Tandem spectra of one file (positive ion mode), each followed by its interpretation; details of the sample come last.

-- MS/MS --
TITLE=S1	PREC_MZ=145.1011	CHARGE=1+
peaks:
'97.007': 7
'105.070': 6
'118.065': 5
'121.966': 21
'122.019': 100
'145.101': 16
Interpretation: Ion formula probably C11H13+. Possibly formed in the source. Some main peaks are unassigned, so the spectrum may be mixed. Retention time: 179 s.

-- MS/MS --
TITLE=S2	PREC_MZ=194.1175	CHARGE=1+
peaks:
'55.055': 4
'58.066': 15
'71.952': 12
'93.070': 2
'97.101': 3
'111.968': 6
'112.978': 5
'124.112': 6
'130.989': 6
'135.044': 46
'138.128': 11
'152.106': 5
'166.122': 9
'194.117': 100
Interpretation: Likely formula C11H16NO2 ([M]+, ion C11H16NO2+). Estimated probability 0.77. Retention time: 179 s.
Chance of each structure for C11H16NO2 [M]+: 0.48 (4-carboxyphenyl)methyl-trimethylazanium, C[N+](C)(C)Cc1ccc(C(=O)O)cc1; 0.03 (3-carboxyphenyl)methyl-trimethylazanium, C[N+](C)(C)Cc1cccc(C(=O)O)c1; 0.49 none of these
Assigned peaks: 55.055 C4H7+; 58.066 C3H8N+; 93.070 C7H9+; 97.101 C7H13+; 124.112 C8H14N+; 135.044 C8H7O2+; 138.128 C9H16N+; 152.106 C9H14NO+; 166.122 C10H16NO+; 194.117 C11H16NO2+ (precursor)

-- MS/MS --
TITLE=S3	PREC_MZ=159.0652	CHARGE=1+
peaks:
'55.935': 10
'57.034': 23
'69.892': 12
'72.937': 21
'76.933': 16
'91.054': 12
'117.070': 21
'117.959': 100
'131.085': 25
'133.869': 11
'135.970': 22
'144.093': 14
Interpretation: Ion formula probably C7H11O4+. This scan alone may not settle the call. Retention time: 180 s.

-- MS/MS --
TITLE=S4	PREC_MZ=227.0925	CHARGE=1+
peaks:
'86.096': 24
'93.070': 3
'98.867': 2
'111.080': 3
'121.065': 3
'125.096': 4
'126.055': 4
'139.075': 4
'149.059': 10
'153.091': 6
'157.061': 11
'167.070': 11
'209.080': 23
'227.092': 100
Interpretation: Mass differences fit C2H2O3 to 153.091. By mass alone: 153.091 C9H13O2+, 139.075 C8H11O2+, 125.096 C8H13O+, 121.065 C8H9O+, 111.080 C7H11O+, 93.070 C7H9+, 86.096 C5H12N+. Retention time: 183 s.

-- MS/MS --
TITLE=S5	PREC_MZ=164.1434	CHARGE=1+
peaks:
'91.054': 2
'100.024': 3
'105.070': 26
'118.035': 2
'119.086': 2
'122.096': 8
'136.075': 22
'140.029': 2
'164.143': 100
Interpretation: Likely formula C11H17N ([M+H]+, ion C11H18N+). This scan alone may not settle the call. Estimated probability 0.91. Retention time: 185 s.
Chance of each structure for C11H17N [M+H]+: 0.19 N-(2-phenylethyl)propan-2-amine, CC(C)NCCc1ccccc1; 0.81 none of these
Assigned peaks: 91.054 C7H7+; 105.070 C8H9+; 119.086 C9H11+; 122.096 C8H12N+; 164.143 C11H18N+ (precursor)

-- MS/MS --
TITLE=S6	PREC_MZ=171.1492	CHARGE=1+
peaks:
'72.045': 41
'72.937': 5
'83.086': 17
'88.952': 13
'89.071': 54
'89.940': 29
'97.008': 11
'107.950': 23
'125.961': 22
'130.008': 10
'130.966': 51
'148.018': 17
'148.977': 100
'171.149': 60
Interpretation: Ion formula probably C9H19N2O+. Some main peaks are unassigned, so the spectrum may be mixed. Retention time: 187 s.

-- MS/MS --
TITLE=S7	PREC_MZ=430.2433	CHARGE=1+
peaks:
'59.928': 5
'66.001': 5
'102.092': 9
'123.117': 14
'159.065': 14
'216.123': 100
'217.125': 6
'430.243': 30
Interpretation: Likely COC(=O)CCC(=O)OCCN1C(C)(C)CC(OC(=O)CCC(=O)OC)CC1(C)C (C21H35NO8, [M+H]+). Estimated probability 0.76. Retention time: 188 s.
Chance of each structure for C21H35NO8 [M+H]+: 0.76 COC(=O)CCC(=O)OCCN1C(C)(C)CC(OC(=O)CCC(=O)OC)CC1(C)C; 0.24 none of these
Assigned peaks: 102.092 C5H12NO+; 123.117 C9H15+; 159.065 C7H11O4+ from *CCOC(=O)CCC(=O)OC; 216.123 C10H18NO4+; 430.243 C21H36NO8+ (precursor)

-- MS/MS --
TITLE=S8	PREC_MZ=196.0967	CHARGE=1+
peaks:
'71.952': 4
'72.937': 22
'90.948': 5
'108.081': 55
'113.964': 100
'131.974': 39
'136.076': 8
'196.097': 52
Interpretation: Ion formula probably C10H14NO3+. Some main peaks are unassigned, so the spectrum may be mixed. Retention time: 189 s.

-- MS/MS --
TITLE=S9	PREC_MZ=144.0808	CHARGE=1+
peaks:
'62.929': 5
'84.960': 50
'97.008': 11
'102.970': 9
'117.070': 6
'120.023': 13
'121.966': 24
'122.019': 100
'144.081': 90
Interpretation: Composition C10H10N+; not identified further. Another ion of the same compound would help confirm this. Some main peaks are unassigned, so the spectrum may be mixed. Retention time: 190 s.

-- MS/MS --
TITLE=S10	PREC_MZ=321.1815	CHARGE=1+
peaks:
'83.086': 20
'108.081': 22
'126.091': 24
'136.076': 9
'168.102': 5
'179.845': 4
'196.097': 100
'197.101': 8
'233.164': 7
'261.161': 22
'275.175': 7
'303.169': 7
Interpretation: Ion formula probably C17H25N2O4+. Estimated probability 0.81. Retention time: 190 s.
Assigned peaks: 83.086 C6H11+; 108.081 C7H10N+; 126.091 C7H12NO+; 136.076 C8H10NO+; 168.102 C9H14NO2+; 196.097 C10H14NO3+; 233.164 C14H21N2O+; 275.175 C16H23N2O2+; 303.169 C17H23N2O3+

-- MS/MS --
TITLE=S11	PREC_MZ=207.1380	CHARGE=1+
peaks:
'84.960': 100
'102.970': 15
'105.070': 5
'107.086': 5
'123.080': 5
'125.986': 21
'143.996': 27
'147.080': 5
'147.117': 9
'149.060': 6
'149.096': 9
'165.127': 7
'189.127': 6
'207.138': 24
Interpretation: Composition C13H19O2+; not identified further. This scan alone may not settle the call. Some main peaks are unassigned, so the spectrum may be mixed. Retention time: 191 s.

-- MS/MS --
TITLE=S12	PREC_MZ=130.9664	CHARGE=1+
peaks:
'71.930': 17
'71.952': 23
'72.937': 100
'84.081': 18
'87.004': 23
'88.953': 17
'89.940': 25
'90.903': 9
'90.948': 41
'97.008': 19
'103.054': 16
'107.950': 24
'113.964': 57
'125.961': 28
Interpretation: Likely inorganic or metal-containing ion. Estimated probability 0.80. Retention time: 192 s.

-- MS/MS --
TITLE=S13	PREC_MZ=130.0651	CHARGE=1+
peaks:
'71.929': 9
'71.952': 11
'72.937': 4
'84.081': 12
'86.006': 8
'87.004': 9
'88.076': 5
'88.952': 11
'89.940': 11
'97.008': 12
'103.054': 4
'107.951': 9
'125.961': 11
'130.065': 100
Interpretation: Composition C9H8N+; not identified further. Possibly formed in the source. Retention time: 193 s.

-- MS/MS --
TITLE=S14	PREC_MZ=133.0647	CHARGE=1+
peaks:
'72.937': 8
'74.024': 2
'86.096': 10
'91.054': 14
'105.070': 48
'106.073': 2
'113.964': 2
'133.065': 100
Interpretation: Mass differences fit CO to 105.070, C2H2O to 91.054. By mass alone: 105.070 C8H9+, 91.054 C7H7+, 86.096 C5H12N+. Retention time: 197 s.

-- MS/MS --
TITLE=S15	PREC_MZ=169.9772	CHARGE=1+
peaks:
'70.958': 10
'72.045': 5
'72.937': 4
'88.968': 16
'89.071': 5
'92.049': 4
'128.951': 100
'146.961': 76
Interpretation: Likely inorganic or metal-containing ion. Estimated probability 0.80. Retention time: 198 s.

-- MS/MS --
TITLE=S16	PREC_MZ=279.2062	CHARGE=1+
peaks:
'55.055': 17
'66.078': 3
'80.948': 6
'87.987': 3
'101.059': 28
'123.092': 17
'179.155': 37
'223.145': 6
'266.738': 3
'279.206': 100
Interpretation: Ion formula probably C16H27N2O2+. Estimated probability 0.87. Retention time: 199 s.
Assigned peaks: 55.055 C4H7+; 101.059 C5H9O2+; 123.092 C7H11N2+; 179.155 C11H19N2+; 279.206 C16H27N2O2+ (precursor)

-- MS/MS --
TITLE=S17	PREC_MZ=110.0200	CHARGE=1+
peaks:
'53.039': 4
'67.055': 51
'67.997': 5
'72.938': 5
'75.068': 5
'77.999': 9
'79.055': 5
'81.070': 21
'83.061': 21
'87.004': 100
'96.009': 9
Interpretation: Probably not a sample metabolite as such: magnesium adduct ion, MgC2H4N3O+. This scan alone may not settle the call. Estimated probability 0.90. Retention time: 199 s.

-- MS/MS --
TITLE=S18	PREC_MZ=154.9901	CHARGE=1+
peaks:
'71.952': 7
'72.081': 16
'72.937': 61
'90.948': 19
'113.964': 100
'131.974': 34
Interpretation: Likely inorganic or metal-containing ion. Estimated probability 0.80. Retention time: 200 s.

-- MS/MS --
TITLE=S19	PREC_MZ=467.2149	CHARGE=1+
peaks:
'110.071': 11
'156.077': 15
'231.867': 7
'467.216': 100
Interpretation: Composition C24H32N2NaO6+; not identified further. Another ion of the same compound would help confirm this. Retention time: 203 s.

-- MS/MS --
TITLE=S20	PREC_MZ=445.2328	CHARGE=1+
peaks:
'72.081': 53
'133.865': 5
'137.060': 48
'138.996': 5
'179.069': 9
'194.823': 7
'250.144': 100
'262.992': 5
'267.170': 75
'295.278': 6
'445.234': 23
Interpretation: Tentatively JBIR-94, COc1cc(CCC(=O)NCCCCNC(=O)CCc2ccc(O)c(OC)c2)ccc1O (C24H32N2O6, [M+H]+). Estimated probability 0.69. Retention time: 203 s.
Chance of each structure for C24H32N2O6 [M+H]+: 0.69 JBIR-94, COc1cc(CCC(=O)NCCCCNC(=O)CCc2ccc(O)c(OC)c2)ccc1O; 0.31 none of these
Assigned peaks: 72.081 C4H10N+; 137.060 C8H9O2+; 179.069 C10H11O3+; 250.144 C14H20NO3+; 267.170 C14H23N2O3+; 445.234 C24H33N2O6+ (precursor)

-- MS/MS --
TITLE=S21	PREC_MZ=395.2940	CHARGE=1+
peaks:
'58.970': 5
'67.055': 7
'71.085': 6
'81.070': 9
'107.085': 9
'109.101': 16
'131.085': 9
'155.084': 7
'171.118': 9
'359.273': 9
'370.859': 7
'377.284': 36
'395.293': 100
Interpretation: Ion formula probably C27H39O2+. Estimated probability 0.89. Retention time: 204 s.
Chance of each structure: 0.13 C=C1C(=CC=C2CCCC3(C)C2CCC3C(C)C=CC=C2CC2)CC(O)CC1O as [M+H]+; 0.09 C=C1CCC(O)CC1=CC=C1CCCC2(C)C(C(C)CC#CC(C)(C)O)=CCC12 as [M+H]+; 0.06 dihydroxy-24-oxocalciol, C=C1C(=CC=C2CCCC3(C)C2CCC3C(C)CCC(=O)C(C)(C)O)CC(O)CC1O as [M+H-2H2O]+; 0.03 C=C1C(=CC=C2CCCC3(C=O)C2CCC3C(C)CCCC(C)(C)O)CC(O)CC1O as [M+H-2H2O]+; 0.69 none of these
Assigned peaks: 67.055 C5H7+; 71.085 C5H11+; 81.070 C6H9+; 107.085 C8H11+; 109.101 C8H13+; 131.085 C10H11+; 359.273 C27H35+; 377.284 C27H37O+; 395.293 C27H39O2+ (precursor)

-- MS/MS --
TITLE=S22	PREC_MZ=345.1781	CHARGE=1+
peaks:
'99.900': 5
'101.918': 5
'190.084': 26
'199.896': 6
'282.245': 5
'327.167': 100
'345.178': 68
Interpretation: Ion formula probably C17H26N2NaO4+. Estimated probability 0.65. Retention time: 205 s.
Assigned peaks: 190.084 C9H13NNaO2+; 327.167 C17H24N2NaO3+; 345.178 C17H26N2NaO4+ (precursor)

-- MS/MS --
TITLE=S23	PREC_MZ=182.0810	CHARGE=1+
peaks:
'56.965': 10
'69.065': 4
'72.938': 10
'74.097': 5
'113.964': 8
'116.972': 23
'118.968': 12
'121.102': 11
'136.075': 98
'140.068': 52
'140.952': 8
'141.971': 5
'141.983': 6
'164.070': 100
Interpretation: Likely formula C9H11NO3 ([M+H]+, ion C9H12NO3+). Estimated probability 0.87. Retention time: 207 s.
Chance of each structure for C9H11NO3 [M+H]+: 0.13 Tyrosine, NC(Cc1ccc(O)cc1)C(=O)O; 0.87 none of these
Assigned peaks: 136.075 C8H10NO+; 164.070 C9H10NO2+

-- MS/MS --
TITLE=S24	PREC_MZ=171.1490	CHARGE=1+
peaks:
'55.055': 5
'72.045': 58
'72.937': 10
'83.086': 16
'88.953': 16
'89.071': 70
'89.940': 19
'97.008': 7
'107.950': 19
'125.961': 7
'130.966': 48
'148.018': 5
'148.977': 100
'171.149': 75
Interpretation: Ion formula probably C9H19N2O+. Retention time: 208 s.

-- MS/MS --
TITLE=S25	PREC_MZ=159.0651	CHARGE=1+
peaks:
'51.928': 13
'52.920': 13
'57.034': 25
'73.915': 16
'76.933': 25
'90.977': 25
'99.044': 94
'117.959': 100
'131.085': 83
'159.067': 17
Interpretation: Ion formula probably C7H11O4+. This scan alone may not settle the call. Retention time: 213 s.

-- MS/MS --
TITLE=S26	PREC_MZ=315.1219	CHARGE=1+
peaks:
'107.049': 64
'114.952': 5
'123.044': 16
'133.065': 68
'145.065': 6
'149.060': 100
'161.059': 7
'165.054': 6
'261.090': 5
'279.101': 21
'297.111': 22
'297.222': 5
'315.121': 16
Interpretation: Tentatively 6-Hydroxyenterolactone, O=C1OCC(Cc2cccc(O)c2)C1Cc1cc(O)ccc1O or a related isomer (C18H18O5, [M+H]+). Class: Furanoid lignans. Estimated probability 0.52. Retention time: 214 s.
Chance of each structure for C18H18O5 [M+H]+: 0.26 5-Hydroxyenterolactone, O=C1OCC(Cc2cccc(O)c2)C1Cc1cc(O)cc(O)c1; 0.10 4'-Hydroxyenterolactone, O=C1OCC(Cc2ccc(O)c(O)c2)C1Cc1cccc(O)c1; 0.08 4-Hydroxyenterolactone, O=C1OCC(Cc2cccc(O)c2)C1Cc1ccc(O)c(O)c1; 0.04 6'-Hydroxyenterolactone, O=C1OCC(Cc2cc(O)ccc2O)C1Cc1cccc(O)c1; 0.04 6-Hydroxyenterolactone, O=C1OCC(Cc2cccc(O)c2)C1Cc1cc(O)ccc1O; 0.48 none of these
Assigned peaks: 107.049 C7H7O+; 123.044 C7H7O2+; 133.065 C9H9O+; 145.065 C10H9O+; 149.060 C9H9O2+; 161.059 C10H9O2+; 165.054 C9H9O3+; 261.090 C18H13O2+; 279.101 C18H15O3+; 297.111 C18H17O4+; 315.121 C18H19O5+ (precursor)

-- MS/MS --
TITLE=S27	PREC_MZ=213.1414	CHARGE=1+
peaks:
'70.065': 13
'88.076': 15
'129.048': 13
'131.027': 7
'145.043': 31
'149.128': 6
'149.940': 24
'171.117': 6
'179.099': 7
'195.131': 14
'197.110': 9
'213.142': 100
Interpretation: Likely inorganic or metal-containing ion. This scan alone may not settle the call. Estimated probability 0.78. Retention time: 218 s.

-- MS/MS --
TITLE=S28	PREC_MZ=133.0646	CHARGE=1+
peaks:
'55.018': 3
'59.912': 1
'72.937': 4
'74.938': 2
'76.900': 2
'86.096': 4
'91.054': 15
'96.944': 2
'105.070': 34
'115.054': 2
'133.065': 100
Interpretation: Mass differences fit CO to 105.070, C2H2O to 91.054. By mass alone: 115.054 C9H7+, 105.070 C8H9+, 91.054 C7H7+, 86.096 C5H12N+, 55.018 C3H3O+. Retention time: 221 s.

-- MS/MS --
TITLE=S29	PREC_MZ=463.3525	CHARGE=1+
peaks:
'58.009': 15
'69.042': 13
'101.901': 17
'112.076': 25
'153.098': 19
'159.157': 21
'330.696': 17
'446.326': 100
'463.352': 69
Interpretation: Ion formula probably C27H47N2O4+. Estimated probability 0.78. Retention time: 225 s.
Assigned peaks: 112.076 C6H10NO+; 446.326 C27H44NO4+; 463.352 C27H47N2O4+ (precursor)

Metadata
Organism: Rattus
Mass spectrometer: Q Exactive
Preparation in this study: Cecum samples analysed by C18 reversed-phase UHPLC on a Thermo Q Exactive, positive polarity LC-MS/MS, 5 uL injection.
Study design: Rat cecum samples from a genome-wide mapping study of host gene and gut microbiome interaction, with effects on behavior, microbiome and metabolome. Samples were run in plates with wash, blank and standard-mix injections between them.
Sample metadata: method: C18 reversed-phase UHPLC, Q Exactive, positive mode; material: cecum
Title: SEED - Rat Cecum
